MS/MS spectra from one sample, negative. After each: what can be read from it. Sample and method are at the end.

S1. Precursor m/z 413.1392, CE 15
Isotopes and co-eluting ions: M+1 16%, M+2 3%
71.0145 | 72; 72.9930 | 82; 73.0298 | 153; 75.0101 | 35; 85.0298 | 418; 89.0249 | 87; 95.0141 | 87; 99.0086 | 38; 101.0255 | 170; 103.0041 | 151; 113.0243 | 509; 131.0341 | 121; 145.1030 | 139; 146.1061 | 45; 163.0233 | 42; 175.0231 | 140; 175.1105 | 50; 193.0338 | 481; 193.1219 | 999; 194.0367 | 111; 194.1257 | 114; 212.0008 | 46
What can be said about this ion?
Ranked ion formulas (unconfirmed): C18H25N2O7S-, score 0.32. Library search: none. Elutes at 150 s.

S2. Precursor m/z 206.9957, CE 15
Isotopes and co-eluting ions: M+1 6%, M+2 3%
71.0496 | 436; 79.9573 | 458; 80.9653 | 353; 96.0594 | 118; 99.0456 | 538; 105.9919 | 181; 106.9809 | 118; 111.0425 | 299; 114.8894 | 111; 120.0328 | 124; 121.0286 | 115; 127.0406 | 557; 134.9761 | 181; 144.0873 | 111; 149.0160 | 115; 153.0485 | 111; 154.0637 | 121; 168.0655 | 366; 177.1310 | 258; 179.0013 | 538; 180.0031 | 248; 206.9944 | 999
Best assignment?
Losses from the precursor: CO to 179.0013. Ranked ion formulas (unconfirmed): C6H7O6S-, score 0.80. Top candidate: [M-H]- of C6H8O6S. Assuming C6H7O6S-: assigned ions: 179.0013 C5H7O5S-, 134.9761 C3H3O4S-, 127.0406 C6H7O3-, 106.9809 C2H3O3S-, 99.0456 C5H7O2-, 80.9653 HO3S-, 71.0496 C4H7O-. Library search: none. Elutes at 116 s.

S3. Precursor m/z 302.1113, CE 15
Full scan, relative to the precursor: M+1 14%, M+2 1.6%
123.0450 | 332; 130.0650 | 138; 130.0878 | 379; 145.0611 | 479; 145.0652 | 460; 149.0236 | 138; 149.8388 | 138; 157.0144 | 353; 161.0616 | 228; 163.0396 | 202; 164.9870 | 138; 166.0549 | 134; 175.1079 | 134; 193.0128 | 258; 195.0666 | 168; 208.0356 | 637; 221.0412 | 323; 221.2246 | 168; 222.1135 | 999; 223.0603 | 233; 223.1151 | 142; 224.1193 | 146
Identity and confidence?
No formula scored well. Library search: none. Elutes at 154 s.

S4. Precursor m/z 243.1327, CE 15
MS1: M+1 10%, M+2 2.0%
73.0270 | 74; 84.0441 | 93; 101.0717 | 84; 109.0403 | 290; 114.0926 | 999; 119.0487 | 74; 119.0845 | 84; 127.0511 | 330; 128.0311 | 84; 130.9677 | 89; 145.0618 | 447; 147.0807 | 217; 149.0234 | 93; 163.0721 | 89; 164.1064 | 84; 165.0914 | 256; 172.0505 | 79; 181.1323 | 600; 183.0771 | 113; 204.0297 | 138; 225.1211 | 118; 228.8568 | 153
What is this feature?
Ion C11H19N2O4-, likely [M-H]- of C11H20N2O4; structure open. A better scan would help confirm this. Elutes at 166 s.
Peaks:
- 183.0771 C8H11N2O3- loss of C3H8O
- 165.0914 C10H13O2- loss of CH6N2O2
- 163.0721 C5H11N2O4- loss of C6H8
- 147.0807 C10H11O- loss of CH8N2O3
- 145.0618 C5H9N2O3- loss of C6H10O
- 127.0511 C5H7N2O2- loss of C6H12O2
- 114.0926 C6H12NO- loss of C5H7NO3
- 109.0403 C5H5N2O- loss of C6H14O3
- 101.0717 C4H9N2O- loss of C7H10O3
Structure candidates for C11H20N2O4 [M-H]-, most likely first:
- hexanoylglutamine, CCCCCC(=O)NC(CCC(N)=O)C(=O)O 0.09
- isocaproylglutamine, CC(C)CCC(=O)NC(CCC(N)=O)C(=O)O 0.07
- none of these 0.84

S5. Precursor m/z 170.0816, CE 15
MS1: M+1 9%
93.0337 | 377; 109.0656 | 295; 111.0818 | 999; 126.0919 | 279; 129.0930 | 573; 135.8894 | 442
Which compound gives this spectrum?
Ion formula probably C8H12NO3-. Elutes at 183 s.
Peaks:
- 126.0919 C7H12NO- loss of CO2
- 111.0818 C7H11O- loss of CHNO2
- 109.0656 C7H9O- loss of CH3NO2
- 93.0337 C6H5O- loss of C2H7NO2
Structure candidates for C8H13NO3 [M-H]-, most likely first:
- 4-aminooxy-2-ethylidenehex-3-enoic acid, CC=C(C=C(CC)ON)C(=O)O 0.12
- none of these 0.88

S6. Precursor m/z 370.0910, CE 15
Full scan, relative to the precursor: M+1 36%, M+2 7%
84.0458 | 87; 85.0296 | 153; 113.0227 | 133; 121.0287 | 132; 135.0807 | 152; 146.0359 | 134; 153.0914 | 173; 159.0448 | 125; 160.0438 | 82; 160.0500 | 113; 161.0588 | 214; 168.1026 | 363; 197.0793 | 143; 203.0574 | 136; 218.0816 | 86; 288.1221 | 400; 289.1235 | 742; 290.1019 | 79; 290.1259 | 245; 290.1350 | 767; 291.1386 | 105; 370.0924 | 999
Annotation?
Losses from the precursor: SO3 to 290.1350. No formula scored well. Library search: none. Elutes at 157 s.

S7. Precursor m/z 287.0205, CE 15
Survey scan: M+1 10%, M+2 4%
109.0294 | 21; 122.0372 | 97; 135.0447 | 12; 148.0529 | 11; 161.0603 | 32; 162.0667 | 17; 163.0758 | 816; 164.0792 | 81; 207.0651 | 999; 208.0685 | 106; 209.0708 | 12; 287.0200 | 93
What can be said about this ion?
Ion C11H11O7S-, likely [M-H]- of C11H12O7S; structure open. Elutes at 149 s.
Peaks:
- 287.0200 precursor
- 207.0651 C11H11O4- loss of SO3
- 163.0758 C10H11O2- loss of CO5S
Structure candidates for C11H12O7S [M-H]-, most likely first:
- O=C1CCC(Cc2ccc(O)c(OS(=O)(=O)O)c2)O1 0.06
- O=C1CCC(Cc2ccc(OS(=O)(=O)O)c(O)c2)O1 0.05
- none of these 0.89

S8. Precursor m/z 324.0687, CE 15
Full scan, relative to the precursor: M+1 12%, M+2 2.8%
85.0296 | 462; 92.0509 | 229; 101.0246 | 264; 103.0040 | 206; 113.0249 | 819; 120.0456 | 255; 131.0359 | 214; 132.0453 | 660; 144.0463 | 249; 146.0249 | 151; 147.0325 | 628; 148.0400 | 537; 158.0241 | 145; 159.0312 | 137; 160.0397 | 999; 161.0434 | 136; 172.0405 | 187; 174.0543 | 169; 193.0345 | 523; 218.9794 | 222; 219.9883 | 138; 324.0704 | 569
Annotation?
No formula scored well. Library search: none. Elutes at 120 s.

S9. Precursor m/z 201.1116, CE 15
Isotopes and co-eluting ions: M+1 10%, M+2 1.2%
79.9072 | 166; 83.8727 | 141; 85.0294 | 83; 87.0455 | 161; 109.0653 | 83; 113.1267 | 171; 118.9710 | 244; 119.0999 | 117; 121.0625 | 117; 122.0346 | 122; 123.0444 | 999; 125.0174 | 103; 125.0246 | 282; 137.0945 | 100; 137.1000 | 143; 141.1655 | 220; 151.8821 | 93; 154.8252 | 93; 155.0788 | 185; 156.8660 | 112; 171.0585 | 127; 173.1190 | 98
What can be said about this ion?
Ion formula C10H17O4-; adduct and structure open. A better scan would help confirm this. Much of the strong signal is not assigned to this ion. Elutes at 161 s.

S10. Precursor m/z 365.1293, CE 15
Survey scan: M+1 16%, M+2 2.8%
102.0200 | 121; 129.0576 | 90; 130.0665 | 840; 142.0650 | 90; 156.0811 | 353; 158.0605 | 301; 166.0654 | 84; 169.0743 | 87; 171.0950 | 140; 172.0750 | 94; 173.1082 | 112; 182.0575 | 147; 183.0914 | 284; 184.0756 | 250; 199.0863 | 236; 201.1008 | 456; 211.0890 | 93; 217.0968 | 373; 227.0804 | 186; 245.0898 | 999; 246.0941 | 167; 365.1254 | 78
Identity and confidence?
Ranked ion formulas (unconfirmed): C16H21N4O4S-, score 0.60. Top candidate: [M-H]- of C16H22N4O4S. Assuming C16H21N4O4S-: fragment formulas: 217.0968 C12H13N2O2-, 182.0575 C7H8N3O3-, 173.1082 C11H13N2-, 171.0950 C8H15N2S-, 158.0605 C10H8NO-, 156.0811 C11H10N-, 142.0650 C10H8N-, 130.0665 C9H8N-, 102.0200 C3H4NO3-. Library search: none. Elutes at 112 s.

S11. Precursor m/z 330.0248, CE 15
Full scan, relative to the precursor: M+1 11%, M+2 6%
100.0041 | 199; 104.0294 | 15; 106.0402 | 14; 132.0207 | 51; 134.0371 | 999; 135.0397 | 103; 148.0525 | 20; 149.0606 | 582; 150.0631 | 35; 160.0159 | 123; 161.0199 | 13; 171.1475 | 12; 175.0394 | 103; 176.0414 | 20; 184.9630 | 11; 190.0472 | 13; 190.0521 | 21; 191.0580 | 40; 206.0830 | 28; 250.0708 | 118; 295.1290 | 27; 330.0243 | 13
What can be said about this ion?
No formula scored well. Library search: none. Elutes at 125 s.

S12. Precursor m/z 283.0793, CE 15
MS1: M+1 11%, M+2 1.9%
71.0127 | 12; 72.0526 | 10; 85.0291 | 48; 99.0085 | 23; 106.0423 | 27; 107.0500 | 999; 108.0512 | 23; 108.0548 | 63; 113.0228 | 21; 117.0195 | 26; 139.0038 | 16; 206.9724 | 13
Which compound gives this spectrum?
Ion formula probably C11H16NaO7-. This ion alone may not settle the call. Elutes at 175 s.
Peaks:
- 107.0500 C7H7O- loss of C4H9NaO6
- 85.0291 C4H5O2- loss of C7H11NaO5

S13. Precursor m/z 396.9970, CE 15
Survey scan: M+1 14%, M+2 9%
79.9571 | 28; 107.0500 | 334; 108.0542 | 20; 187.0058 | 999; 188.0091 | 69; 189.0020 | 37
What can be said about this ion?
Ranked ion formulas (unconfirmed): C14H9N2O10S-, score 0.20. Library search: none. Elutes at 174 s.

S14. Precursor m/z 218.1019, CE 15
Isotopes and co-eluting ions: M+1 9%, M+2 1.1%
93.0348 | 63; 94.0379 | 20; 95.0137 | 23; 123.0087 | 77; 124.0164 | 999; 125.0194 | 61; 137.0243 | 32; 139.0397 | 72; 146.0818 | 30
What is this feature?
Likely pantothenic acid, CC(C)(CO)C(O)C(=O)NCCC(=O)O (C9H17NO5, [M-H]-). Elutes at 117 s.
Peaks:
- 139.0397 C7H7O3- loss of C2H9NO2
- 93.0348 C6H5O- loss of C3H11NO4
Structure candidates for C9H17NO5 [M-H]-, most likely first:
- pantothenic acid, CC(C)(CO)C(O)C(=O)NCCC(=O)O 0.72
- none of these 0.28

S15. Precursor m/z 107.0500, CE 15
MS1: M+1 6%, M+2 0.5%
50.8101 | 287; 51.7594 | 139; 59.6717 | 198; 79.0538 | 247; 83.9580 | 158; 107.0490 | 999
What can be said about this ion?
Ion formula C7H7O-; adduct and structure open. A better scan would help confirm this. Elutes at 178 s.

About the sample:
MS platform: Waters SYNAPT G2-S
